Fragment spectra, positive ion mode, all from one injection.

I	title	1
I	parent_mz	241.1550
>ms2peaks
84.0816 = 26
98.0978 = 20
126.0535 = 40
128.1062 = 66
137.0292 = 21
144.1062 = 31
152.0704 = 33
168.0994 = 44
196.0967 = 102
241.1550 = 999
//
Best ion formula, uncertain: C12H21N2O3+. The call may need more than this one scan. RT = 0.4 min

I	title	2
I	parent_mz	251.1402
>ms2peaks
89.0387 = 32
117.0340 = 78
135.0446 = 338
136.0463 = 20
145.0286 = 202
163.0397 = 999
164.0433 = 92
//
[M+H]+ of C13H18N2O3, probably Caffeoyl putrescin, NCCCCNC(=O)C=Cc1ccc(O)c(O)c1. Likely class: Cinnamic acids and derivatives. Confidence 0.88. RT = 0.8 min.
Annotated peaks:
163.0397: C9H7O3+ caffeoyl acylium
135.0446: C8H7O2+ (piece *C=Cc1ccc(O)c(O)c1)
117.0340: C8H5O+ loss of C5H14N2O2
Candidates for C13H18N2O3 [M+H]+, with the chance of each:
0.88 Caffeoyl putrescin, NCCCCNC(=O)C=Cc1ccc(O)c(O)c1
0.12 other

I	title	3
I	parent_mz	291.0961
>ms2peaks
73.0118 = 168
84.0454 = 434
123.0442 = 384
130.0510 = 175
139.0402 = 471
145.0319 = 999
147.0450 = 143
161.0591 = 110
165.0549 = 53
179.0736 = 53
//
Small ions: 139.0402 C7H7O3+, 130.0510 C5H8NO3+, 84.0454 C4H6NO+. Often a marker: 84.0454 (glutamate or glutamine fragment); isomers are possible. RT = 0.8 min

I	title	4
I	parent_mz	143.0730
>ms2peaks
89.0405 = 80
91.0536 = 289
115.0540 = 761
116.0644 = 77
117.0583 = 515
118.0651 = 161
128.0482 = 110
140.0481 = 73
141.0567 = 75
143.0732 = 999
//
Precursor loses 3 H2O to 89.0405. Small ions: 115.0540 C9H7+. RT = 1.0 min

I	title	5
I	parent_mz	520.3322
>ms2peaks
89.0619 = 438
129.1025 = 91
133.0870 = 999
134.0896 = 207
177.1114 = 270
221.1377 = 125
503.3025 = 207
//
Tentatively undecaethylene glycol, OCCOCCOCCOCCOCCOCCOCCOCCOCCOCCOCCO (C22H46O12, [M+NH4]+). A better scan would help confirm this. Confidence 0.55. RT = 3.7 min.
Annotated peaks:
221.1377: C10H21O5+
133.0870: C6H13O3+
Candidates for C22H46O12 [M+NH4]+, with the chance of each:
0.55 undecaethylene glycol, OCCOCCOCCOCCOCCOCCOCCOCCOCCOCCOCCO
0.03 CCOC(O)COCCOCCOCCOCCOCCOCCOCCOCCOCCO
0.42 other

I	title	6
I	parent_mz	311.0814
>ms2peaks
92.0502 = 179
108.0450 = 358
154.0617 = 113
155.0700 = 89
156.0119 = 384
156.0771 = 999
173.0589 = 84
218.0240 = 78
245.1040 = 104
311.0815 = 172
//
[M+H]+ of C12H14N4O4S, probably Sulfadimethoxine, COc1cc(NS(=O)(=O)c2ccc(N)cc2)nc(OC)n1. Likely class: Benzene and substituted derivatives. Confidence 0.79. RT = 4.4 min.
Annotated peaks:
311.0815: C12H15N4O4S+ precursor
245.1040: C12H13N4O2+ loss of H2O2S
218.0240: C6H8N3O4S+ (piece *S(=O)(=O)Nc1cc(OC)nc(OC)n1)
156.0771: C6H10N3O2+ (piece *Nc1cc(OC)nc(OC)n1)
156.0119: C6H6NO2S+ (piece *S(=O)(=O)c1ccc(N)cc1)
155.0700: C8H11O3+ loss of C4H4N4OS
154.0617: C6H8N3O2+ (piece *Nc1cc(OC)nc(OC)n1)
108.0450: C6H6NO+
92.0502: C6H6N+ (piece *c1ccc(N)cc1)
Candidates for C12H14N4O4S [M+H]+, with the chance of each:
0.79 Sulfadimethoxine, COc1cc(NS(=O)(=O)c2ccc(N)cc2)nc(OC)n1
0.09 sulphamoprine, COc1cc(OC)nc(NS(=O)(=O)c2ccc(N)cc2)n1
0.05 Sulfadoxine, COc1ncnc(NS(=O)(=O)c2ccc(N)cc2)c1OC
0.07 other

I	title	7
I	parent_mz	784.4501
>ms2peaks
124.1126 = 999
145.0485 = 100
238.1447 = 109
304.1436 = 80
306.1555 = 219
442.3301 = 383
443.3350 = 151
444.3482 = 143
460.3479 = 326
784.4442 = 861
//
Small ions: 124.1126 C8H14N+. RT = 4.7 min

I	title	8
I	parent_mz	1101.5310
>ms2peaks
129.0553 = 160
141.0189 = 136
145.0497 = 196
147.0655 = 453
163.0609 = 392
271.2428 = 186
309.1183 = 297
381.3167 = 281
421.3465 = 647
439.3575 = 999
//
C50H85O26+; most likely C50H84O26 as [M+H]+. No structure assigned. Confidence 0.82. RT = 4.8 min.
Annotated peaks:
439.3575: C30H47O2+
421.3465: C30H45O+
381.3167: C27H41O+
309.1183: C12H21O9+
271.2428: C20H31+
163.0609: C6H11O5+
147.0655: C6H11O4+
145.0497: C6H9O4+
141.0189: C6H5O4+
129.0553: C6H9O3+
Candidates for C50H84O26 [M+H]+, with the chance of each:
0.26 Capsianoside III, C=CC(C)(CCC=C(C)CCC=C(C)CCC=C(C)COC1OC(CO)C(O)C(O)C1OC1OC(COC2OC(C)C(O)C(O)C2O)C(O)C(O)C1O)OC1OC(CO)C(O)C(O)C1OC1OC(CO)C(O)C(O)C1O
0.08 C=CC(C)(CCC=C(C)CCC=C(C)CCC=C(C)COC1OC(COC2OC(C)C(O)C(O)C2O)C(O)C(O)C1OC1OC(CO)C(O)C(O)C1O)OC1OC(CO)C(O)C(O)C1OC1OC(CO)C(O)C(O)C1O
0.66 other

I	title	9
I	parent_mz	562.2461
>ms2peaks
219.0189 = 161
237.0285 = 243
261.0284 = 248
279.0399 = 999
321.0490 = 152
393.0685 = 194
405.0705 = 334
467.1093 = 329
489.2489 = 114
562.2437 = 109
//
No annotation. RT = 5.0 min

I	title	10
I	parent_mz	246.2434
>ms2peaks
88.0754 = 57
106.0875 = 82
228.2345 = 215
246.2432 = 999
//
The ion is C14H32NO2+. RT = 5.0 min

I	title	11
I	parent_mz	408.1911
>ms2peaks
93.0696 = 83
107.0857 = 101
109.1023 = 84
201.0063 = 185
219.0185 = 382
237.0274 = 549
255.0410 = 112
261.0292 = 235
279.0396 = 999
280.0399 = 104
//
Small ions: 109.1023 C8H13+, 107.0857 C8H11+, 93.0696 C7H9+. RT = 5.4 min

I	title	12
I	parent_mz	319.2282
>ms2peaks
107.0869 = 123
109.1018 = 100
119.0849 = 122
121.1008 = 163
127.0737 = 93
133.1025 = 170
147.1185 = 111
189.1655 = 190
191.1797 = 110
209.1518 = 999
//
The ion is C20H31O3+. A better scan would help confirm this. RT = 6.0 min

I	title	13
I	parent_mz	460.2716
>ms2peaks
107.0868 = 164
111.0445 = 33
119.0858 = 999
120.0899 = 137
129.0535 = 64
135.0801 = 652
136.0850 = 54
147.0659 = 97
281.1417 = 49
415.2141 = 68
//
Small ions: 119.0858 C9H11+, 107.0868 C8H11+. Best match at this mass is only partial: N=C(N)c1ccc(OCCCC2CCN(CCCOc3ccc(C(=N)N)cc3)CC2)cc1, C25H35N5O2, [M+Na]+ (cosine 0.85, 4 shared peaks). RT = 6.3 min

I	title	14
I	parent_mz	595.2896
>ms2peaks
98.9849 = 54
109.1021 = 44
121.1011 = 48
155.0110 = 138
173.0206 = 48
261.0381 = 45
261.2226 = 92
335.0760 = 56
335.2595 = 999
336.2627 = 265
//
Likely the lipid LPI 18:3 (C27H47O12P, [M+H]+). Confidence 0.78. RT = 6.3 min.
Annotated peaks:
335.2595: C21H35O3+
335.0760: C9H20O11P+
261.2226: C18H29O+
261.0381: C6H14O9P+
173.0206: C3H10O6P+
155.0110: C3H8O5P+
121.1011: C9H13+
109.1021: C8H13+
98.9849: H4O4P+

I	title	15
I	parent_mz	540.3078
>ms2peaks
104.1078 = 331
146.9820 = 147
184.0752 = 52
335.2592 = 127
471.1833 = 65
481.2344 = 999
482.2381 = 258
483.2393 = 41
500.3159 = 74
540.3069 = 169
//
C26H48NNaO7P+; most likely C26H48NO7P as [M+Na]+. No structure assigned. Likely class: Glycerophospholipids. Confidence 0.95. RT = 6.5 min.
Annotated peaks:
500.3159: C26H47NO6P+ loss of HNaO
481.2344: C23H39NaO7P+ loss of C3H9N
335.2592: C21H35O3+
184.0752: C12H10NO+
146.9820: C2H5NaO4P+
104.1078: C5H14NO+

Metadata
Source given for the study: food metagenome
Acquired on: maXis
Preparation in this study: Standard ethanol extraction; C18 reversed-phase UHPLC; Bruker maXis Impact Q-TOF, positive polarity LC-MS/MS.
Study design: Global FoodOmics survey of metabolites in many fruits and vegetables, extracted with ethanol. Each run is a different food item, with no experimental treatment groups, plus blanks and a standard mix.
Material: bean
Method: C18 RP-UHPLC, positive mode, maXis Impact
Extract: ethanol
Study: GFOP - Food - Plate12 fruit vegetable
Keywords: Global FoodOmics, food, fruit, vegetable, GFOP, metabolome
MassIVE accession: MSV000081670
